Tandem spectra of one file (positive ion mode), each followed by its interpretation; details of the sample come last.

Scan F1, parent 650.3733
>20% | 650.374 [C30H53N5NaO9+ (precursor)], 537.289 [C24H42N4NaO8+]
5-20% | 538.292, 424.206, 606.348, 632.366
<5% | 325.275 [C23H35N+•], 539.285, 491.281, 588.333 [C28H47N5NaO7+], 492.283, 648.355, 354.199, 384.218, 576.324 [C28H47N3NaO8+], 549.288 [C25H42N4NaO8+], 316.667, 376.076
Call: Best ion formula, uncertain: C30H53N5NaO9+. Confidence 0.56. Retention time: 361 s.

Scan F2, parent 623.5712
>20% | 312.290 [C19H38NO2+], 622.034, 313.290
5-20% | 295.268, 294.278 [C19H36NO+], 361.702, 315.156, 621.452, 620.438
<5% | 252.243, 334.272, 233.230, 480.350, 209.116 [C12H17O3+], 396.219, 368.240, 578.222, 380.684
Call: Best ion formula, uncertain: C38H75N2O4+. Confidence 0.86. Retention time: 444 s.

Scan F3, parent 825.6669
>20% | 413.336 [C23H45N2O4+], 395.326 [C23H43N2O3+], 414.340, 377.314 [C23H41N2O2+]
5-20% | 396.325, 378.321 [C20H44NO5+]
<5% | 415.344, 359.306
Call: Best ion formula, uncertain: C46H89N4O8+. Class: Carboxylic acids and derivatives. Another ion of the same compound would help confirm this. Confidence 0.88. Retention time: 357 s.

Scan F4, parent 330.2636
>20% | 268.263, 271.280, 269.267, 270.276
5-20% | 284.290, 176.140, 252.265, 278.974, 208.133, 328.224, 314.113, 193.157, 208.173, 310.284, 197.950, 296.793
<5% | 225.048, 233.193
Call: The ion is C18H36NO4+. Some main peaks are unassigned, so the spectrum may be mixed. Retention time: 372 s.

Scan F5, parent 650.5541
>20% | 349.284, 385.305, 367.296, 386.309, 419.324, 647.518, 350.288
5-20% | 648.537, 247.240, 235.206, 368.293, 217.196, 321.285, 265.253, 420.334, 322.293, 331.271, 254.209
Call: C39H73N2O5+; most likely C39H72N2O5 as [M+H]+. No structure assigned. The selected precursor is its M+1 isotope peak. Confidence 0.86. Retention time: 650 s.

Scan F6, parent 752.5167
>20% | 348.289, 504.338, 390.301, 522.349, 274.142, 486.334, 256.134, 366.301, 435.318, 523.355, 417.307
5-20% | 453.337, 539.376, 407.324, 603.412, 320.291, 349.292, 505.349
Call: Formula: undetermined. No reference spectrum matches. Retention time: 505 s.

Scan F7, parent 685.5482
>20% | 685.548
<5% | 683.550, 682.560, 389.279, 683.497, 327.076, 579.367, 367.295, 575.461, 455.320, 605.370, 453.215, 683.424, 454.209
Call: Best ion formula, uncertain: C40H74N2NaO5+. Another ion of the same compound would help confirm this. Retention time: 677 s.

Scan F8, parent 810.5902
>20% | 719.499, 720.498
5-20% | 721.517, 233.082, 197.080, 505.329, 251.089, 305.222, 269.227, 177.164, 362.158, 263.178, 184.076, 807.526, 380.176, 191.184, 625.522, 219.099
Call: Best ion formula, uncertain: C44H84NNaO8P+. The selected precursor is its M+2 isotope peak. Confidence 0.51. Retention time: 593 s.

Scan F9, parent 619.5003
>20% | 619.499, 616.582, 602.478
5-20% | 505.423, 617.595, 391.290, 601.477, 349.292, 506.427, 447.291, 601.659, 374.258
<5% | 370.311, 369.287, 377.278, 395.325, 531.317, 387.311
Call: The ion is C35H68N2NaO5+. Another ion of the same compound would help confirm this. Retention time: 710 s.

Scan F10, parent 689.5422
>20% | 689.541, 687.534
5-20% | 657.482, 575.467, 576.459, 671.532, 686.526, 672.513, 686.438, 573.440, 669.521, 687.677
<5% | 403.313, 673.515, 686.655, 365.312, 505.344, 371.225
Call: Best ion formula, uncertain: C39H74N2NaO6+. Another ion of the same compound would help confirm this. Retention time: 723 s.

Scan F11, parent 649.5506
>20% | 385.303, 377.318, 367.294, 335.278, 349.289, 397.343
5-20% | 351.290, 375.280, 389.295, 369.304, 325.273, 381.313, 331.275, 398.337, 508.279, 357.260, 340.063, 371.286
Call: Best ion formula, uncertain: C39H73N2O5+. Another ion of the same compound would help confirm this. Retention time: 731 s.

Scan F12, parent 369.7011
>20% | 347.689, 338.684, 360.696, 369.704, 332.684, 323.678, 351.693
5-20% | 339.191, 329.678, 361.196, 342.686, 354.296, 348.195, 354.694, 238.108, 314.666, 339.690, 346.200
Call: Reads as inorganic or metal-containing ion. Confidence 0.80. Retention time: 377 s.

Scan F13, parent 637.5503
>20% | 383.327 [C22H43N2O3+], 351.297, 384.328, 369.309 [C21H41N2O3+]
5-20% | 352.300, 370.310, 320.292, 400.294, 635.447, 333.287, 409.311, 280.270, 395.293, 209.189 [C14H25O+], 635.401, 635.341, 495.445, 366.303
Call: Best ion formula, uncertain: C38H73N2O5+. Confidence 0.87. Retention time: 592 s.
Structure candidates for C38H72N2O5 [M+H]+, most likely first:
0.12 CCCCCCC=CCCCCCCCC(=O)OC(CCCCCCCC)CCCCCCCC(=O)NC(CCCN)C(=O)O
0.06 CCCCCCCC=CCCCCCCCC(=O)OC(CCCCCCCC)CCCCCCC(=O)NC(CCCN)C(=O)O
0.82 other

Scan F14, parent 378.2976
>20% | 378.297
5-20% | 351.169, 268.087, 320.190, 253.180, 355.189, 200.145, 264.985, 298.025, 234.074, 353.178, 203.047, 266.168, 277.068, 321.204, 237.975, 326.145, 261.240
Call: Best ion formula, uncertain: C21H41NNaO3+. Another ion of the same compound would help confirm this. Retention time: 513 s.

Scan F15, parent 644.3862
>20% | 254.174, 341.205, 410.227 [C20H32N3O6+], 428.239 [C20H34N3O7+], 392.220 [C22H32O6+•], 272.185 [C14H26NO4+], 282.109 [C12H16N3O5+], 217.155 [C10H21N2O3+], 411.234 [C17H35N2O9+], 256.135, 236.163 [C14H22NO2+]
5-20% | 244.192, 399.320, 300.134 [C16H18N3O3+], 237.165 [C18H21+], 187.111 [C13H15O+], 242.175 [C13H24NO3+], 353.248 [C24H33O2+]
Call: Best ion formula, uncertain: C30H54N5O10+. Confidence 0.54. Retention time: 330 s.

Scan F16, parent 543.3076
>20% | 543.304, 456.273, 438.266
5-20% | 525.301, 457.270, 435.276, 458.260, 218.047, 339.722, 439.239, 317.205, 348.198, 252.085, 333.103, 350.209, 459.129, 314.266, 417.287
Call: Candidate ion formulas, none certain: C27H47N2O7S+ 0.22. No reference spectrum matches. Retention time: 401 s.

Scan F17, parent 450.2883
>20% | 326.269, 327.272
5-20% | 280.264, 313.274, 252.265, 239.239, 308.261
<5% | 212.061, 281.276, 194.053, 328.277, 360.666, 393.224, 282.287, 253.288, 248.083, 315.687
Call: Candidate ion formulas, none certain: C22H44NO6S+ 0.27. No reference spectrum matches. Retention time: 391 s.

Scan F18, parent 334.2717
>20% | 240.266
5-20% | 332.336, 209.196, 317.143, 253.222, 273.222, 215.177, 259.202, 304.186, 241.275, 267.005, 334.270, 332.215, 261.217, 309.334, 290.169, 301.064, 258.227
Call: The ion is C19H37NNaO2+. Another ion of the same compound would help confirm this. Retention time: 443 s.

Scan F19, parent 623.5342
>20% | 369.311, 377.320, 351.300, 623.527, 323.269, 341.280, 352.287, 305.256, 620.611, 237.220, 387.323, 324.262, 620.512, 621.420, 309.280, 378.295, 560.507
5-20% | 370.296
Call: Candidate ion formulas, none certain: C37H71N2O5+ 0.18. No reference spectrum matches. Retention time: 718 s.

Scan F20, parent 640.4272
>20% | 266.213, 481.338 [C25H45N4O5+], 244.128 [C10H18N3O4+], 325.252 [C23H33O+], 353.239 [C14H33N4O6+], 411.269 [C18H39N2O8+], 284.223 [C19H28N2+•], 238.216 [C15H28NO+], 509.326 [C30H43N3O4+•], 410.266 [C21H36N3O5+], 482.338 [C29H44N3O3+], 392.251 [C16H34N5O6+], 393.255, 412.250
5-20% | 267.215, 335.228 [C14H31N4O5+], 428.273, 366.244
Call: Best ion formula, uncertain: C32H58N5O8+. Confidence 0.62. Retention time: 431 s.

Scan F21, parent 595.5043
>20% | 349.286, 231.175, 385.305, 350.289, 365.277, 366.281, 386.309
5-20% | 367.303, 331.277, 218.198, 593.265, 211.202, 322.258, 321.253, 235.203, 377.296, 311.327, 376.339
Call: Best ion formula, uncertain: C35H67N2O5+. Retention time: 617 s.

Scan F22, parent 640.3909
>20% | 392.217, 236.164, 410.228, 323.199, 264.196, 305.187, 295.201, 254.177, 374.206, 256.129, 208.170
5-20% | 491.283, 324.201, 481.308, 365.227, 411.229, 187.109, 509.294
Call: Best ion formula, uncertain: C30H58NO13+. Another ion of the same compound would help confirm this. Retention time: 367 s.

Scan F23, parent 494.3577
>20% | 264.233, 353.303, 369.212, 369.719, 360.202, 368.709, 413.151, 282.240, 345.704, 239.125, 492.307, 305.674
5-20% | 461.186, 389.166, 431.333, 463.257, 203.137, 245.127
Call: Best ion formula, uncertain: C27H48N3O5+. This scan alone may not settle the call. Some main peaks are unassigned, so the spectrum may be mixed. Retention time: 415 s.

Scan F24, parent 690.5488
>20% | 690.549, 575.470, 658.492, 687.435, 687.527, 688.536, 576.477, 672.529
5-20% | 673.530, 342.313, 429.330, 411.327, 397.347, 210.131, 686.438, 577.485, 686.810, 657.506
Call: Formula: undetermined. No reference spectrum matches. Retention time: 690 s.

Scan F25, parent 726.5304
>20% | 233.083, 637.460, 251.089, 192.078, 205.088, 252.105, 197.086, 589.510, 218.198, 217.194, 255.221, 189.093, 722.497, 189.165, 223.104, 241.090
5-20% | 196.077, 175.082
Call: Best ion formula, uncertain: C37H77NO10P+. This scan alone may not settle the call. Retention time: 603 s.

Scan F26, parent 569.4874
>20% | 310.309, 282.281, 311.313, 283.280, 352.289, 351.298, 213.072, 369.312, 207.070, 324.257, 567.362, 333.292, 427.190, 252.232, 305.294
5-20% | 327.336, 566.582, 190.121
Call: Best ion formula, uncertain: C33H65N2O5+. Retention time: 574 s.

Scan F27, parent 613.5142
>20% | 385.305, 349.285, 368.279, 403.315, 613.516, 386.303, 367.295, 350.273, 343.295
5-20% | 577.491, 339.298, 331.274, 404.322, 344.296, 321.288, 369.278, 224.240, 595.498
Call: Candidate ion formulas, none certain: C35H69N2O6+ 0.70. Assuming C35H69N2O6+: assigned ions: 577.491 C35H65N2O4+, 403.315 C21H43N2O5+, 385.305 C21H41N2O4+, 368.279 C21H38NO4+, 367.295 C21H39N2O3+, 343.295 C19H39N2O3+, 331.274 C21H35N2O+, 321.288 C20H37N2O+. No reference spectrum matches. Retention time: 643 s.

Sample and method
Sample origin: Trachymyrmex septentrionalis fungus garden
Acquired on: maXis
Material: fungus garden
Extract: dichloromethane/methanol
Method: C18 reversed phase, ESI, maXis Q-TOF
Title: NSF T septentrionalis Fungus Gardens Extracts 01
